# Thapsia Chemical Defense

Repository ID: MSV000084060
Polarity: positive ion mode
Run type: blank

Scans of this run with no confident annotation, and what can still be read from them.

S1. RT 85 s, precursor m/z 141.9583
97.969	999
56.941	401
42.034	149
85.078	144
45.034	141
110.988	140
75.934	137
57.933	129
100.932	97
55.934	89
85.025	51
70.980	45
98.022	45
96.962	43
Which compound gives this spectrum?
Likely inorganic or metal-containing ion.

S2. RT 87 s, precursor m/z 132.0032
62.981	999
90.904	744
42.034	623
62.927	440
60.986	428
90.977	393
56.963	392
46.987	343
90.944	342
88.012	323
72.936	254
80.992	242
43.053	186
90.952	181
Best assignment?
Likely inorganic or metal-containing ion.

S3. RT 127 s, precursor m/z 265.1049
97.064	999	C6H9O+ (C6H9NaO4 lost)
102.115	69
214.761	40
What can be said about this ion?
Tentative composition C12H18NaO5+. This scan alone may not settle the call.

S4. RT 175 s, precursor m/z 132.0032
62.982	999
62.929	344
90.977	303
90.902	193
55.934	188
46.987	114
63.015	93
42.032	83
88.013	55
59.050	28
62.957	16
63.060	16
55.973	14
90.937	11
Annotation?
Likely inorganic or metal-containing ion.

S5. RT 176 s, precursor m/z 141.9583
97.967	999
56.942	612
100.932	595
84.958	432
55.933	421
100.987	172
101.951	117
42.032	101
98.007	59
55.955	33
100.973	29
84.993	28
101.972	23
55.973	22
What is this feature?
Likely inorganic or metal-containing ion.

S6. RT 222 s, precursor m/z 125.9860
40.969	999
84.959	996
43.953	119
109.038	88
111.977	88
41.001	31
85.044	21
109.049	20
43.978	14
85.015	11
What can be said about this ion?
Likely inorganic or metal-containing ion. This scan alone may not settle the call.

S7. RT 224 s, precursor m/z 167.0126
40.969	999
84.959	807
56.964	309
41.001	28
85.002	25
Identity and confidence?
Likely inorganic or metal-containing ion.

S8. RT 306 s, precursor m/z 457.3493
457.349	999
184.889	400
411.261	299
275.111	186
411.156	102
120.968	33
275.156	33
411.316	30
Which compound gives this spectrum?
Tentative composition C26H49O6+. This scan alone may not settle the call.

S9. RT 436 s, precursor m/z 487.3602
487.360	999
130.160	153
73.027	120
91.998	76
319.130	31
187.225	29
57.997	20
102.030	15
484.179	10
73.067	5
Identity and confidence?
Tentative composition C25H52NaO7+. This scan alone may not settle the call.

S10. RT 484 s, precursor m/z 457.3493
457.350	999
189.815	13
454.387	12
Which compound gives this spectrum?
Tentative composition C24H50NaO6+. This scan alone may not settle the call.

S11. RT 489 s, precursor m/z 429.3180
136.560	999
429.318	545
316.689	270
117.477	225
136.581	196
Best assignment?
Tentative composition C22H46NaO6+. This scan alone may not settle the call. Some main peaks are unassigned, so the spectrum may be mixed.

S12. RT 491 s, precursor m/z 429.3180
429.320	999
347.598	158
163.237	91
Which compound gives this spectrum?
Tentative composition C22H46NaO6+. This scan alone may not settle the call.

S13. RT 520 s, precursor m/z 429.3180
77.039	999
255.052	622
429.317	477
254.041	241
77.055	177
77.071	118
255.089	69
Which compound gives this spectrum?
Low-mass fragments fit 77.071 C2H9N2O+, 77.039 C6H5+.

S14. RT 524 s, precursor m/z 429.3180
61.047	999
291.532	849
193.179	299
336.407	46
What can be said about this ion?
Tentative composition C22H46NaO6+. This scan alone may not settle the call. Some main peaks are unassigned, so the spectrum may be mixed.

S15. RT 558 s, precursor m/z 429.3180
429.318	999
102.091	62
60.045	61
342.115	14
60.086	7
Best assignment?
Tentative composition C22H46NaO6+. This scan alone may not settle the call.

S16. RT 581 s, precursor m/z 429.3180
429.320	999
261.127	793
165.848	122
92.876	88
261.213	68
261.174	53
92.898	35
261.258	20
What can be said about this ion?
Ion formula C22H46NaO6+; adduct and structure open. This scan alone may not settle the call.

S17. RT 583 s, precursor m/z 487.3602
487.359	999	precursor
60.044	104
176.029	77
73.028	59	C3H5O2+
305.158	55	C12H26NaO7+ (C13H26 lost)
187.222	29
485.036	26
355.280	19	C19H40NaO4+ (C6H12O3 lost)
73.060	5
Annotation?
Tentative composition C25H52NaO7+. This scan alone may not settle the call.
Structure candidates for C25H52O7 [M+Na]+, most likely first: CCCCCCCCCCCCCOCCOCCOCCOCCOCCOCCO (14%); CC(C)CCCCCCCCCCOCCOCCOCCOCCOCCOCCO (3%); other (83%)
